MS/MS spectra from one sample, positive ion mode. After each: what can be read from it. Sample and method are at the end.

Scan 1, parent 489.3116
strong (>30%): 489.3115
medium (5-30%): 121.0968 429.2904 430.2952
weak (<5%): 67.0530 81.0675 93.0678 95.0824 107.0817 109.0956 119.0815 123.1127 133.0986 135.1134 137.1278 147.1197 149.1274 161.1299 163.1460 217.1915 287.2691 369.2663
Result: Precursor loses C2H4O2 to 429.2904. By mass alone: 149.1274 C6H17N2O2+, 121.0968 C4H13N2O2+, 119.0815 C4H11N2O2+. Formula: undetermined. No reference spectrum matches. Eluted at 9.5 min.

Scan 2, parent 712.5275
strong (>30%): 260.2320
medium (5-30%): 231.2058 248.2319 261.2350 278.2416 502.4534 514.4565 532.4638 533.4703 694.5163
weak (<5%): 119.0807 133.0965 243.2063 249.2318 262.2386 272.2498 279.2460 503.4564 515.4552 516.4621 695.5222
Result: Ion formula probably C40H75NO7P+. This scan alone may not settle the call. Some main peaks are unassigned, so the spectrum may be mixed. Eluted at 9.6 min.

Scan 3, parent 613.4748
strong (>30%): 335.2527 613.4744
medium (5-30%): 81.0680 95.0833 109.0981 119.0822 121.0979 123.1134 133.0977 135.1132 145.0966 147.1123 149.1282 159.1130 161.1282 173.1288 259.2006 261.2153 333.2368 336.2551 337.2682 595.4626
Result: Precursor loses H2O to 595.4626. By mass alone: 149.1282 C6H17N2O2+, 147.1123 C6H15N2O2+, 145.0966 C6H13N2O2+. Formula: undetermined. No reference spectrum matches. Eluted at 9.6 min.

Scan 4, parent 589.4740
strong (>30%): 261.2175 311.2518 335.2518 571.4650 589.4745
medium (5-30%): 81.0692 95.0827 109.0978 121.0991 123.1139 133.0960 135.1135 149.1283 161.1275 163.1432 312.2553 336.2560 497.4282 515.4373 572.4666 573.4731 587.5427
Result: Precursor loses H2O to 571.4650. By mass alone: 163.1432 C7H19N2O2+, 149.1283 C6H17N2O2+, 81.0692 C6H9+. Formula: undetermined. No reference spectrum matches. Eluted at 9.8 min.

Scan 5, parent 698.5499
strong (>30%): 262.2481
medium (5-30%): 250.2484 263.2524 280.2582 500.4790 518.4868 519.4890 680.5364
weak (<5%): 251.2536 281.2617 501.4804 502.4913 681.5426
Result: Ion formula probably C40H74NO8+. What was isolated is the M+2 isotope of that ion. Eluted at 10.1 min.

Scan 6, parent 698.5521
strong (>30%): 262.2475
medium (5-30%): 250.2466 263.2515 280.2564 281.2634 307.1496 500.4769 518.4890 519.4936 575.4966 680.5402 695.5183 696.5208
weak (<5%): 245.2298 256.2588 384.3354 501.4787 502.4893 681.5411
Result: Ion formula probably C40H76NO8+. This scan alone may not settle the call. Some main peaks are unassigned, so the spectrum may be mixed. Eluted at 10.1 min.

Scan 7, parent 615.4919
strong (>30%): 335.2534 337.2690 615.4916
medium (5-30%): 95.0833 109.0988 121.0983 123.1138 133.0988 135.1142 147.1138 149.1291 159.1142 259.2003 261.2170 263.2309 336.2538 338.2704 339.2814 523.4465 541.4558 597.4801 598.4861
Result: Precursor loses H2O to 597.4801. Formula: undetermined. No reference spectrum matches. Eluted at 10.5 min.

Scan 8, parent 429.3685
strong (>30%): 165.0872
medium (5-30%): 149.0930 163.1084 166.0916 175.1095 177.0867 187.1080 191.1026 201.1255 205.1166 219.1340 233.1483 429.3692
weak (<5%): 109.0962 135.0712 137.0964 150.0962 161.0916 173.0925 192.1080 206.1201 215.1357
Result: Candidate ion formulas, none certain: C24H49N2O4+, score 0.27. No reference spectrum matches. Eluted at 10.5 min.

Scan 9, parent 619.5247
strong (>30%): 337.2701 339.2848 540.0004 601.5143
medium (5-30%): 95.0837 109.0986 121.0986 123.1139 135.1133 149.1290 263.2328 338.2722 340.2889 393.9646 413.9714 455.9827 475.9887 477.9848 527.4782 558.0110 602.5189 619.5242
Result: Precursor loses H2O to 601.5143. Formula: undetermined. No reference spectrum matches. Eluted at 10.6 min.

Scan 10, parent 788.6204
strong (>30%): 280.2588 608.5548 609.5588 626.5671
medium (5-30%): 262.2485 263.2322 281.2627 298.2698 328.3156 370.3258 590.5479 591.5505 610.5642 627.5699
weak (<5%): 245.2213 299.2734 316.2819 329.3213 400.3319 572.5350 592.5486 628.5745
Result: Likely the lipid PC 36:1 (C44H86NO8P, [M+H]+). This scan alone may not settle the call. Confidence 0.75. Eluted at 10.7 min.
Peak assignments: 626.5671 C38H77NO3P+ (loss of C6H10O5); 590.5479 C38H72NO3+ (loss of C6H15O5P)

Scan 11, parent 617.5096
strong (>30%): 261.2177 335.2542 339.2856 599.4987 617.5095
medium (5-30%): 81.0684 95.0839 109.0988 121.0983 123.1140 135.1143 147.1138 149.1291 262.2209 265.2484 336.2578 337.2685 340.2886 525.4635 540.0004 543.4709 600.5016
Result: Precursor loses H2O to 599.4987. Formula: undetermined. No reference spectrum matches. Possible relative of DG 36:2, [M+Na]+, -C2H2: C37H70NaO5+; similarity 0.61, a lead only. Eluted at 10.8 min.

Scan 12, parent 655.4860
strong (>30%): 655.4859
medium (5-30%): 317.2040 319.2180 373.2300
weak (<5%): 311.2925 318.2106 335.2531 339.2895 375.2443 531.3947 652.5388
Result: Candidate ion formulas, none certain: C34H68N2NaO8+, score 0.11. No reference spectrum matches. Eluted at 10.8 min.

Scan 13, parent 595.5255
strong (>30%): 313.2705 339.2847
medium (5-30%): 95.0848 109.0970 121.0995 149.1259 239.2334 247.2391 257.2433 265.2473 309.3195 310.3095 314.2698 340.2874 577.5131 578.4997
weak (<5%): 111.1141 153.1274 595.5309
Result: Precursor loses H2O to 577.5131. By mass alone: 95.0848 C7H11+. Formula: undetermined. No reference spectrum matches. Eluted at 11.0 min.

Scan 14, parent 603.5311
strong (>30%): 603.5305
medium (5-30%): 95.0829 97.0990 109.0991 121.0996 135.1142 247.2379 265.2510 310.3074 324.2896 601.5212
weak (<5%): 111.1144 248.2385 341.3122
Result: Ion formula probably C39H71O4+. This scan alone may not settle the call. Eluted at 11.1 min.

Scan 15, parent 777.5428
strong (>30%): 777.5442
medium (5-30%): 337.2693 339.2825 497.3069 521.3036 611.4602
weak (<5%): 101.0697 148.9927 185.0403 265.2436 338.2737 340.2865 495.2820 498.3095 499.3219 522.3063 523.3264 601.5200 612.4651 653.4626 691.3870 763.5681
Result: Ion formula probably C45H78O8P+. This ion alone may not settle the call. Confidence 0.55. Eluted at 11.1 min.
Peak assignments: 777.5442 C45H78O8P+ precursor; 611.4602 C39H64O3P+ (loss of C6H14O5); 601.5200 C39H69O4+ (loss of C6H9O4P); 521.3036 C29H46O6P+

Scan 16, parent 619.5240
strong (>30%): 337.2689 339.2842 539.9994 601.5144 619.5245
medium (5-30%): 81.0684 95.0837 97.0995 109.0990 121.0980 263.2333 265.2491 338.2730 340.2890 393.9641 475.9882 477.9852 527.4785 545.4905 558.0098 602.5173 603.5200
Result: Precursor loses H2O to 601.5144. Formula: undetermined. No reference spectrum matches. Eluted at 11.2 min.

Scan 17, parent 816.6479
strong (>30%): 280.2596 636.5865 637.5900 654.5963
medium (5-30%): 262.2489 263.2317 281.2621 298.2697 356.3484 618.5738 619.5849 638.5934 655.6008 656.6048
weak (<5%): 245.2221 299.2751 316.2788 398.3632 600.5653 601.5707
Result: Precursor loses C6H10O5 to 654.5963, C6H12O6 to 636.5865. Formula: undetermined. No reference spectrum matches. Eluted at 11.3 min.

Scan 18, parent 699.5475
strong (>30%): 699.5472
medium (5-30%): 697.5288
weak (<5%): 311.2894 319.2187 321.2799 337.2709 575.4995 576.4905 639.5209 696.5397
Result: Likely inorganic or metal-containing ion. Confidence 0.80. Eluted at 11.4 min.

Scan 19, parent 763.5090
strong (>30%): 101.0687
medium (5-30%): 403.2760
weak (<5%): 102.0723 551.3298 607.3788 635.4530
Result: Ion formula probably C41H74NNaO8P+. What was isolated is the M+1 isotope of that ion. Eluted at 11.8 min.

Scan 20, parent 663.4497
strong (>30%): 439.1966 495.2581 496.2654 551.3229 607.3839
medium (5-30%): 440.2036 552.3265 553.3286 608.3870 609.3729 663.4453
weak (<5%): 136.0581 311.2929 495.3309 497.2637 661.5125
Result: Ion formula probably C42H64O4P+. This scan alone may not settle the call. Some main peaks are unassigned, so the spectrum may be mixed. Eluted at 11.8 min.

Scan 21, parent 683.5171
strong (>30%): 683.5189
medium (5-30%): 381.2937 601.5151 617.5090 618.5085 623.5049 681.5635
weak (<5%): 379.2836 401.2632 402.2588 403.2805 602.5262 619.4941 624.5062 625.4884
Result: Likely inorganic or metal-containing ion. Confidence 0.65. Eluted at 12.6 min.

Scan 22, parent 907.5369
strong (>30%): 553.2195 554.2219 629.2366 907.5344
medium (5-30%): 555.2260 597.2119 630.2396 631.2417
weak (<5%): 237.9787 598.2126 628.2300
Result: Ion formula probably C55H72N4NaO6+. Confidence 0.51. Eluted at 12.9 min.
Peak assignments: 907.5344 C55H72N4NaO6+ precursor; 597.2119 C34H30N4NaO5+; 553.2195 C33H30N4NaO3+
Candidates for C55H72N4O6 [M+Na]+, with the chance of each: Pheophytin-b, C=Cc1c(C)c2cc3nc(c4c5[nH]c(cc6nc(cc1[nH]2)C(C=O)=C6CC)c(C)c5C(=O)C4C(=O)OC)C(CCC(=O)OCC=C(C)CCCC(C)CCCC(C)CCCC(C)C)C3C, p=0.13; none of these, p=0.87

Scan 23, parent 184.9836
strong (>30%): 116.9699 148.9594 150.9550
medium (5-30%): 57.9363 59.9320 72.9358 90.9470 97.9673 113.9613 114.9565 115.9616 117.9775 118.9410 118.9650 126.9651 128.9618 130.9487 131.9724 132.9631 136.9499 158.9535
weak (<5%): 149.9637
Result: Likely inorganic or metal-containing ion. Confidence 0.80. Eluted at 13.3 min.

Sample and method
Source given for the study: food metagenome
MS platform: maXis
Sample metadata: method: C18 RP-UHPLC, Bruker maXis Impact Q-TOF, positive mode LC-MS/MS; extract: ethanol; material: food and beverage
Study: Global Foodomics dataset 3500
Tags: food
MassIVE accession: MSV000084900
